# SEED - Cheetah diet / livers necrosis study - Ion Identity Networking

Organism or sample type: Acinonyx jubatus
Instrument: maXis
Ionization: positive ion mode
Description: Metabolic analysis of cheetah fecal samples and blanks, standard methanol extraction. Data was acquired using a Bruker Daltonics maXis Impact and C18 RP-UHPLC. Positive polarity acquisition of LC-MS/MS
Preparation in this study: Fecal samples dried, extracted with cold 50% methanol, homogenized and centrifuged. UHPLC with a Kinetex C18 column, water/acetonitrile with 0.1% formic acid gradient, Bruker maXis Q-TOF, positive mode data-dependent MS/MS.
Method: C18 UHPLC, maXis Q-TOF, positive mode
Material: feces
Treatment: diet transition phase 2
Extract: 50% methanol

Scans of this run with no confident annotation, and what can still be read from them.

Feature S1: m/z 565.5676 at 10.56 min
{281.297, 19} (C18H37N2+)
{282.280, 93} (C18H36NO+)
{283.286, 16}
{299.305, 14} (C18H39N2O+)
{309.327, 19} (C20H41N2+)
{310.312, 100} (C20H40NO+)
{311.317, 22}
{327.339, 21} (C20H43N2O+)
{328.345, 7}
{563.367, 5}
{565.561, 9}
Likely N-[2-(hexadecanoylamino)ethyl]octadecanamide, CCCCCCCCCCCCCCCCCC(=O)NCCNC(=O)CCCCCCCCCCCCCCC or a close isomer (C36H72N2O2, [M+H]+).
Chance of each structure for C36H72N2O2 [M+H]+: N-[2-(hexadecanoylamino)ethyl]octadecanamide, CCCCCCCCCCCCCCCCCC(=O)NCCNC(=O)CCCCCCCCCCCCCCC, p=0.73 | other, p=0.27

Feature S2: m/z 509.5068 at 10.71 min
{226.218, 12} (C14H28NO+)
{253.262, 10}
{254.248, 87} (C16H32NO+)
{255.252, 14}
{271.276, 16} (C16H35N2O+)
{281.294, 15}
{282.280, 100} (C18H36NO+)
{283.284, 16}
{299.307, 20} (C18H39N2O+)
{310.307, 10}
{507.329, 4}
{509.506, 5} (precursor)
[M+H]+ of C32H64N2O2; a weak lead is N-[2-(tetradecanoylamino)ethyl]hexadecanamide, CCCCCCCCCCCCCCCC(=O)NCCNC(=O)CCCCCCCCCCCCC or something close to it.
Chance of each structure for C32H64N2O2 [M+H]+: N-[2-(tetradecanoylamino)ethyl]hexadecanamide, CCCCCCCCCCCCCCCC(=O)NCCNC(=O)CCCCCCCCCCCCC, p=0.50 | other, p=0.50

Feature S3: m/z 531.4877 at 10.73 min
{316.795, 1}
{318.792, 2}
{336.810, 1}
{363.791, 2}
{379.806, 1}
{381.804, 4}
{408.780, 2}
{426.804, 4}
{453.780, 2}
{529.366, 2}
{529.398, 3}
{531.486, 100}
The ion is C32H64N2NaO2+. This ion alone may not settle the call.

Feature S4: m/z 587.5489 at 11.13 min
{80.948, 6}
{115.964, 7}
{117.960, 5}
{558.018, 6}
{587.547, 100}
Likely inorganic or metal-containing ion.

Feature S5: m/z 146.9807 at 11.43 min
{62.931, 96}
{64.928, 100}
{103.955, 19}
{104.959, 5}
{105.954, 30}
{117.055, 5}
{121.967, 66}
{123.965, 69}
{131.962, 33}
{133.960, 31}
Likely inorganic or metal-containing ion.

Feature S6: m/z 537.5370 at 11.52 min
{281.296, 16} (C18H37N2+)
{282.280, 100} (C18H36NO+)
{283.284, 23}
{299.306, 22} (C18H39N2O+)
{300.311, 5}
{537.538, 4} (precursor)
[M+H]+ of C34H68N2O2; a weak lead is N-[2-(hexadecanoylamino)ethyl]hexadecanamide, CCCCCCCCCCCCCCCC(=O)NCCNC(=O)CCCCCCCCCCCCCCC or something close to it. A better scan would help confirm this.
Chance of each structure for C34H68N2O2 [M+H]+: N-[2-(hexadecanoylamino)ethyl]hexadecanamide, CCCCCCCCCCCCCCCC(=O)NCCNC(=O)CCCCCCCCCCCCCCC, p=0.56 | other, p=0.44

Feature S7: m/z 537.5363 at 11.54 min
{281.296, 18} (C18H37N2+)
{282.280, 100} (C18H36NO+)
{283.283, 23}
{299.306, 24} (C18H39N2O+)
{300.308, 5}
[M+H]+ of C34H68N2O2; a weak lead is N-[2-(hexadecanoylamino)ethyl]hexadecanamide, CCCCCCCCCCCCCCCC(=O)NCCNC(=O)CCCCCCCCCCCCCCC or something close to it.
Chance of each structure for C34H68N2O2 [M+H]+: N-[2-(hexadecanoylamino)ethyl]hexadecanamide, CCCCCCCCCCCCCCCC(=O)NCCNC(=O)CCCCCCCCCCCCCCC, p=0.68 | other, p=0.32

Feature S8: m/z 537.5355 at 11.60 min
{281.296, 17} (C18H37N2+)
{282.280, 100} (C18H36NO+)
{283.284, 24}
{299.307, 20} (C18H39N2O+)
{300.309, 5}
[M+H]+ of C34H68N2O2; a weak lead is N-[2-(hexadecanoylamino)ethyl]hexadecanamide, CCCCCCCCCCCCCCCC(=O)NCCNC(=O)CCCCCCCCCCCCCCC or something close to it.
Chance of each structure for C34H68N2O2 [M+H]+: N-[2-(hexadecanoylamino)ethyl]hexadecanamide, CCCCCCCCCCCCCCCC(=O)NCCNC(=O)CCCCCCCCCCCCCCC, p=0.68 | other, p=0.32
